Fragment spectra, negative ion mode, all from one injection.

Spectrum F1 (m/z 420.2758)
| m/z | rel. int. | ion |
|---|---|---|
| 121.0297 | 100 | C7H5O2- |
| 122.0331 | 4 |  |
| 127.8705 | 10 |  |
| 159.8601 | 21 |  |
| 420.2756 | 52 | C24H38NO5- (precursor) |
-> Tentative composition C24H38NO5-. (p = 0.71). CE 27.5.

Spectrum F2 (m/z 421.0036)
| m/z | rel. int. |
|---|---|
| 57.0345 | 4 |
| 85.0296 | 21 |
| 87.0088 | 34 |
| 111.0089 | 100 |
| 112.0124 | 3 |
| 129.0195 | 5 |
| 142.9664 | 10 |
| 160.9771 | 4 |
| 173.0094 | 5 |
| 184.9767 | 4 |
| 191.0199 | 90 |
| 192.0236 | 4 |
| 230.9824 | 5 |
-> Low-mass fragments fit 129.0195 C5H5O4-, 111.0089 C5H3O3-, 87.0088 C3H3O3-, 85.0296 C4H5O2-. No formula scored well. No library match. CE 27.5.

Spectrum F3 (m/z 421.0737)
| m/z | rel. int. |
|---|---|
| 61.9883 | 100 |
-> Formula candidates: C14H17N2O13- 0.82. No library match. CE 27.5.

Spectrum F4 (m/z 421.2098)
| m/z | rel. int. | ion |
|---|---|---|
| 57.0345 | 32 | C3H5O- |
| 59.0139 | 37 | C2H3O2- |
| 70.0297 | 7 | C3H4NO- |
| 71.0139 | 15 | C3H3O2- |
| 73.0297 | 8 | C3H5O2- |
| 73.0407 | 53 | C2H5N2O- |
| 74.0248 | 70 | C2H4NO2- |
| 89.0246 | 9 | C3H5O3- |
| 99.0453 | 32 | C5H7O2- |
| 101.0245 | 17 | C4H5O3- |
| 112.0278 | 13 | C4H4N2O2-• |
| 118.0510 | 8 | C4H8NO3- |
| 119.0500 | 10 | C8H7O- |
| 124.0404 | 9 | C6H6NO2- |
| 125.0244 | 12 | C6H5O3- |
| 127.0512 | 7 | C5H7N2O2- |
| 127.0877 | 9 | C6H11N2O- |
| 130.0876 | 27 | C6H12NO2- |
| 143.1189 | 8 | C7H15N2O- |
| 146.0615 | 19 | C9H8NO- |
| 146.0822 | 39 | C6H12NO3- |
| 155.0827 | 14 | C7H11N2O2- |
| 190.0274 | 11 | C10H6O4-• |
| 205.0507 | 19 | C11H9O4- |
| 217.1202 | 8 | C9H17N2O4- |
| 220.1095 | 13 | C11H14N3O2- |
| 228.1029 | 24 | C14H14NO2- |
| 230.0828 | 8 | C13H12NO3- |
| 232.1344 | 8 | C14H18NO2- |
| 259.1451 | 18 | C15H19N2O2- |
| 277.1231 | 50 |  |
| 291.0988 | 7 | C14H15N2O5- |
| 377.1829 | 100 | C18H25N4O5- loss of C2H4O |
| 378.1873 | 10 |  |
| 404.1827 | 18 | C20H26N3O6- loss of NH3 |
| 421.2107 | 32 | C20H29N4O6- (precursor) |
-> Tentative composition C20H29N4O6-. (p = 0.64). CE 27.5.

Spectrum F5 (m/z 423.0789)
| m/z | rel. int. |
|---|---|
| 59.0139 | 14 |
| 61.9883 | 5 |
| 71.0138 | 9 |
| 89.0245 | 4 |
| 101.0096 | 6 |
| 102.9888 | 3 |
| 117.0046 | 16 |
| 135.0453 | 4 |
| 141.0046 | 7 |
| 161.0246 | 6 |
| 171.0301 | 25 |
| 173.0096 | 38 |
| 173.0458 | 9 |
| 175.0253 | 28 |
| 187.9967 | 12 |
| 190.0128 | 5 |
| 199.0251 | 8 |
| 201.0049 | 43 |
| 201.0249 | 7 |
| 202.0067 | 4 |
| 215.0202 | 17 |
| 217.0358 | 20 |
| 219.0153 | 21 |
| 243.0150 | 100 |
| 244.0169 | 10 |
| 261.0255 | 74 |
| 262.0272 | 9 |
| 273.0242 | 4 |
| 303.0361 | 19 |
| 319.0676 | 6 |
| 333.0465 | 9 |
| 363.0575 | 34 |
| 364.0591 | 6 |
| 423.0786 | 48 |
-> Mass differences fit C2H4O2 to 363.0575, C6H10O5 to 261.0255, C6H12O6 to 243.0150. Formula candidates: C15H19O14- 0.76. If right, neutral C15H20O14, [M-H]-. Assuming C15H19O14-: fragments: 363.0575 C13H15O12-, 333.0465 C12H13O11-, 319.0676 C12H15O10-, 303.0361 C11H11O10-, 261.0255 C9H9O9-, 243.0150 C9H7O8-, 219.0153 C7H7O8-, 217.0358 C8H9O7-, 215.0202 C8H7O7-, 201.0249 C4H9O9-, 201.0049 C7H5O7-, 199.0251 C8H7O6-, 175.0253 C6H7O6-, 173.0458 C7H9O5-, 173.0096 C6H5O6-, 171.0301 C7H7O5-, 161.0246 C9H5O3-, 141.0046 C2H5O7-, 135.0453 C8H7O2-, 71.0138 C3H3O2-, 59.0139 C2H3O2-. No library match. CE 27.5.

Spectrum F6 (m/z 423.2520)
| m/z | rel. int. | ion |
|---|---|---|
| 78.9591 | 16 | O3P- |
| 110.9855 | 11 | CH4O4P- |
| 167.0115 | 11 | C4H8O5P- |
| 255.2330 | 100 | C16H31O2- |
| 256.2367 | 6 |  |
| 423.2518 | 16 | C20H40O7P- (precursor) |
-> [M-H]- of C20H41O7P; a weak lead is CCCCCCCCCCCCCCCC(=O)OCC(O)COP(=O)(O)OC or something close to it. Likely class: Glycerophospholipids. (p = 0.56). CE 27.5.
Ranked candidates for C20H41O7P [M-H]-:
CCCCCCCCCCCCCCCC(=O)OCC(O)COP(=O)(O)OC 0.56
CCCCCCCCCCCCCCCC(=O)OC(CO)COP(=O)(O)OC (in silico) 0.04
(2-methoxy-3-phosphonooxypropyl) hexadecanoate, CCCCCCCCCCCCCCCC(=O)OCC(COP(=O)(O)O)OC 0.04
none of these 0.36

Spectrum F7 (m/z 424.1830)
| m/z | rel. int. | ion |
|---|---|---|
| 59.0138 | 24 | C2H3O2- |
| 61.9884 | 10 |  |
| 71.0139 | 34 | C3H3O2- |
| 73.0297 | 17 | C3H5O2- |
| 80.9653 | 5 |  |
| 85.0297 | 14 | C4H5O2- |
| 89.0247 | 8 | C3H5O3- |
| 96.0094 | 7 | C4H2NO2- |
| 96.9604 | 12 |  |
| 99.0092 | 11 | C4H3O3- |
| 101.0245 | 42 | C4H5O3- |
| 109.0172 | 6 |  |
| 113.0244 | 8 | C5H5O3- |
| 116.0722 | 6 | C5H10NO2- |
| 120.0129 | 7 |  |
| 125.0250 | 7 | C6H5O3- |
| 148.0441 | 6 |  |
| 161.0459 | 11 | C6H9O5- |
| 169.1354 | 11 |  |
| 213.1260 | 10 |  |
| 236.1049 | 5 |  |
| 249.1346 | 44 | C11H21O6- |
| 381.1770 | 100 | C16H29O10- loss of HNCO |
| 382.1803 | 10 |  |
| 405.8977 | 4 |  |
-> Tentative composition C17H30NO11-. (p = 0.81). CE 27.5.

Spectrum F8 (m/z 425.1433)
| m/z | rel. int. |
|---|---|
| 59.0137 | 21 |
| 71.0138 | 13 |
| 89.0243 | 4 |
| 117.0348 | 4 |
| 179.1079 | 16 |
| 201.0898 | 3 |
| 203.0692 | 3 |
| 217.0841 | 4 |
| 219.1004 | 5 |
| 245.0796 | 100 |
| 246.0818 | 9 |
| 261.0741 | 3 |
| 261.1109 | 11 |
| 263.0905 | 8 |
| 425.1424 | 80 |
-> Mass differences fit C6H12O6 to 245.0796. Low-mass fragments fit 71.0138 C3H3O2-, 59.0137 C2H3O2-. No formula scored well. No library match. CE 27.5.

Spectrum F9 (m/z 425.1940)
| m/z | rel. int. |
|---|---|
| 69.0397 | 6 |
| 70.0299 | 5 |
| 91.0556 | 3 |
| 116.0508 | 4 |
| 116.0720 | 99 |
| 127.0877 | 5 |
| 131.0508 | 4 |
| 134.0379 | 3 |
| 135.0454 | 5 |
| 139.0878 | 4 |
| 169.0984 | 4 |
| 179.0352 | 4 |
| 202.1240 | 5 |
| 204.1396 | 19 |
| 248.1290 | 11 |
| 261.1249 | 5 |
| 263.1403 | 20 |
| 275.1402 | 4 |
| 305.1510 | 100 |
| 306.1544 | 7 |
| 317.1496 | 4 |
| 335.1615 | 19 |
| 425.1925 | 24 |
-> Low-mass fragments fit 116.0720 C5H10NO2-. Formula candidates: C20H29N2O8- 0.16. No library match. CE 27.5.

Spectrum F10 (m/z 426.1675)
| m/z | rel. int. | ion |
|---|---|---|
| 59.0138 | 10 | C2H3O2- |
| 61.9883 | 7 |  |
| 70.0298 | 4 | C3H4NO- |
| 71.0137 | 4 |  |
| 71.0250 | 4 |  |
| 72.0091 | 4 | C2H2NO2- |
| 81.0220 | 5 |  |
| 87.0564 | 5 | C3H7N2O- |
| 96.0092 | 39 | C4H2NO2- |
| 98.0248 | 19 | C4H4NO2- |
| 113.0358 | 45 | C4H5N2O2- |
| 118.0663 | 12 | C8H8N- |
| 124.0281 | 6 |  |
| 130.0874 | 4 |  |
| 146.0610 | 6 | C9H8NO- |
| 147.0453 | 17 | C9H7O2- |
| 164.0716 | 29 | C9H10NO2- |
| 174.0558 | 3 |  |
| 199.0639 | 5 |  |
| 200.0717 | 22 | C12H10NO2- |
| 250.1237 | 4 |  |
| 256.0858 | 9 |  |
| 294.1135 | 9 | C18H16NO3- |
| 311.1404 | 4 | C18H19N2O3- |
| 347.1398 | 7 | C21H19N2O3- loss of CH5NO3 |
| 391.1300 | 100 | C22H19N2O5- loss of H2O + NH3 |
| 392.1335 | 13 |  |
| 408.1571 | 31 | C22H22N3O5- loss of H2O |
| 409.1579 | 5 |  |
| 426.1713 | 7 | C22H24N3O6- (precursor) |
-> [M-H]- of C22H25N3O6; probably Asp-Phe-Phe, NC(CC(=O)O)C(=O)NC(Cc1ccccc1)C(=O)NC(Cc1ccccc1)C(=O)O or a near isomer. (p = 0.82). CE 27.5.
Ranked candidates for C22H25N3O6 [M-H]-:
Asp-Phe-Phe, NC(CC(=O)O)C(=O)NC(Cc1ccccc1)C(=O)NC(Cc1ccccc1)C(=O)O 0.82
none of these 0.18

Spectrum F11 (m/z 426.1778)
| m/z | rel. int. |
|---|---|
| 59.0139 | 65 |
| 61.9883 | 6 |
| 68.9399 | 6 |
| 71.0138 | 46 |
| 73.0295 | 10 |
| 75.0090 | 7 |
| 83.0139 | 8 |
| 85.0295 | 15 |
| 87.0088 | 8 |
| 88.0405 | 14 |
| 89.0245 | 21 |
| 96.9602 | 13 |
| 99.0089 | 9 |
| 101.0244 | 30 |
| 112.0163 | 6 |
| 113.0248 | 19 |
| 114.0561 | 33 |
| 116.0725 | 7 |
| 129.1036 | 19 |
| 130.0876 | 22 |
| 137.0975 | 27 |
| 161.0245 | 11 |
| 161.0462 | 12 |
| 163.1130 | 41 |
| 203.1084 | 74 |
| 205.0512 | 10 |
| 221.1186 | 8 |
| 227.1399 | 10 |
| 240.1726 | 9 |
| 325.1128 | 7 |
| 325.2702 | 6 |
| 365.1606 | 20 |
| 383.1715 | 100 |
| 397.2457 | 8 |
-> Mass differences fit HNCO to 383.1715. Formula candidates: C20H28NO9- 0.76. If right, neutral C20H29NO9, [M-H]-. Assuming C20H28NO9-: fragments: 383.1715 C19H27O8-, 365.1606 C19H25O7-, 221.1186 C13H17O3-, 205.0512 C11H9O4-, 203.1084 C13H15O2-, 163.1130 C11H15O-, 161.0462 C6H9O5-, 161.0245 C9H5O3-, 137.0975 C9H13O-, 130.0876 C6H12NO2-, 116.0725 C5H10NO2-, 114.0561 C5H8NO2-, 113.0248 C5H5O3-, 101.0244 C4H5O3-, 99.0089 C4H3O3-, 89.0245 C3H5O3-, 88.0405 C3H6NO2-, 87.0088 C3H3O3-, 85.0295 C4H5O2-, 83.0139 C4H3O2-, 75.0090 C2H3O3-, 73.0295 C3H5O2-, 71.0138 C3H3O2-, 59.0139 C2H3O2-. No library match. CE 27.5.

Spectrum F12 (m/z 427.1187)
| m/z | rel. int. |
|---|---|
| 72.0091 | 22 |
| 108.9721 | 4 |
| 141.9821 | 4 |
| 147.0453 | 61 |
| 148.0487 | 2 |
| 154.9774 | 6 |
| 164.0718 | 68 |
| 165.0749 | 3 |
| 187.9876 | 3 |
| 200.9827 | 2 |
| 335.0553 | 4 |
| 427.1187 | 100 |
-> Low-mass fragments fit 72.0091 C2H2NO2-. Formula candidates: C18H23N2O8S- 0.44. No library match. CE 27.5.

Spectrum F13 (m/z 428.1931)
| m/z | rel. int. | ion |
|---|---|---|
| 57.0345 | 17 | C3H5O- |
| 59.0138 | 100 | C2H3O2- |
| 71.0138 | 79 | C3H3O2- |
| 73.0296 | 24 | C3H5O2- |
| 73.0407 | 36 |  |
| 74.0247 | 24 | C2H4NO2- |
| 85.0295 | 27 | C4H5O2- |
| 87.0088 | 14 | C3H3O3- |
| 87.0563 | 26 |  |
| 88.0405 | 94 | C3H6NO2- |
| 89.0246 | 62 | C3H5O3- |
| 96.0091 | 19 | C4H2NO2- |
| 101.0245 | 51 | C4H5O3- |
| 102.0561 | 27 | C4H8NO2- |
| 113.0248 | 40 | C5H5O3- |
| 115.0039 | 21 | C4H3O4- |
| 116.0715 | 23 | C5H10NO2- |
| 119.0349 | 17 | C4H7O4- |
| 127.0516 | 39 |  |
| 128.0354 | 49 | C5H6NO3- |
| 129.1037 | 27 |  |
| 130.0876 | 28 | C6H12NO2- |
| 139.0883 | 16 |  |
| 143.0356 | 17 | C6H7O4- |
| 143.1192 | 23 |  |
| 145.0621 | 49 |  |
| 179.0571 | 25 | C6H11O6- |
| 187.1087 | 25 |  |
| 249.1351 | 25 | C11H21O6- |
| 256.2033 | 19 |  |
| 313.2256 | 23 |  |
| 314.2076 | 25 |  |
| 381.1762 | 63 |  |
| 382.1820 | 44 |  |
| 394.1971 | 56 |  |
| 411.2244 | 53 |  |
-> Tentative composition C20H30NO9-. (p = 0.66). CE 27.5.

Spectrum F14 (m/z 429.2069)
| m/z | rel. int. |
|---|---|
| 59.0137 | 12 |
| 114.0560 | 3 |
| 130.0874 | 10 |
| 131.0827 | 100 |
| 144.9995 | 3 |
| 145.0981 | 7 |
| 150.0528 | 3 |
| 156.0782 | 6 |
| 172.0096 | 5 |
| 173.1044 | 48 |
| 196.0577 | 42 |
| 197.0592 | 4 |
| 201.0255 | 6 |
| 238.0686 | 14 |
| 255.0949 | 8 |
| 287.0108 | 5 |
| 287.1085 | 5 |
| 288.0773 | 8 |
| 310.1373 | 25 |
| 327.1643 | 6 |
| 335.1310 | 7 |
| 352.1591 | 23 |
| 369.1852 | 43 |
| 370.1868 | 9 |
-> Low-mass fragments fit 173.1044 C6H13N4O2-, 156.0782 C6H10N3O2-, 145.0981 C6H13N2O2-, 131.0827 C5H11N2O2-, 130.0874 C6H12NO2-, 59.0137 C2H3O2-. No formula scored well. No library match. CE 27.5.

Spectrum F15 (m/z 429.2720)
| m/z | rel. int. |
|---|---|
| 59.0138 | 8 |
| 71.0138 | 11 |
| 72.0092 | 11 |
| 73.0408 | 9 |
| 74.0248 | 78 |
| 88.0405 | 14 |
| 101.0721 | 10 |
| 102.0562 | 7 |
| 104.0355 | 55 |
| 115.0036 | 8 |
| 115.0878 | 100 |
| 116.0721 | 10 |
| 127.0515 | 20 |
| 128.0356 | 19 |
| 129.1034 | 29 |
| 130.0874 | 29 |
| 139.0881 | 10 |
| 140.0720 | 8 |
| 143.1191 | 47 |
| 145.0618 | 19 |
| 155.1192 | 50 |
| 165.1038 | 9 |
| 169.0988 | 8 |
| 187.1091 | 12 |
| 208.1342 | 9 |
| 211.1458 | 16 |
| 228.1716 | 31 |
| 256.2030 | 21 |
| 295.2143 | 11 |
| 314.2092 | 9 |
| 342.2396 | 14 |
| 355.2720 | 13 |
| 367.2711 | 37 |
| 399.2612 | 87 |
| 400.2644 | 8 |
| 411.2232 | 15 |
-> Mass differences fit CH2O to 399.2612, C2H2O3 to 355.2720. Formula candidates: C20H37N4O6- 0.52. If right, neutral C20H38N4O6, [M-H]-. Assuming C20H37N4O6-: peaks explained: 399.2612 C19H35N4O5-, 367.2711 C19H35N4O3-, 355.2720 C18H35N4O3-, 342.2396 C17H32N3O4-, 314.2092 C15H28N3O4-, 256.2030 C13H26N3O2-, 228.1716 C11H22N3O2-, 211.1458 C11H19N2O2-, 208.1342 C12H18NO2-, 187.1091 C8H15N2O3-, 169.0988 C8H13N2O2-, 165.1038 C9H13N2O-, 155.1192 C8H15N2O-, 145.0618 C5H9N2O3-, 143.1191 C7H15N2O-, 140.0720 C7H10NO2-, 139.0881 C7H11N2O-, 130.0874 C6H12NO2-, 129.1034 C6H13N2O-, 128.0356 C5H6NO3-, 127.0515 C5H7N2O2-, 116.0721 C5H10NO2-, 115.0878 C5H11N2O-, 115.0036 C4H3O4-, 104.0355 C3H6NO3-, 102.0562 C4H8NO2-, 101.0721 C4H9N2O-, 88.0405 C3H6NO2-, 74.0248 C2H4NO2-, 73.0408 C2H5N2O-, 72.0092 C2H2NO2-, 71.0138 C3H3O2-, 59.0138 C2H3O2-. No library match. CE 27.5.

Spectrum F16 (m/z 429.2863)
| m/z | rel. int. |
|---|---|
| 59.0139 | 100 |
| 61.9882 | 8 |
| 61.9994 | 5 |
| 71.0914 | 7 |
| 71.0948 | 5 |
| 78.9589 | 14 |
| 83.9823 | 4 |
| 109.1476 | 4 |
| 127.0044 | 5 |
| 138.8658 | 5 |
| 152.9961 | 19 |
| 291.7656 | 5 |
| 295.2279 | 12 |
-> Low-mass fragments fit 59.0139 C2H3O2-. Formula candidates: C23H41O7- 0.38. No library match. CE 27.5.
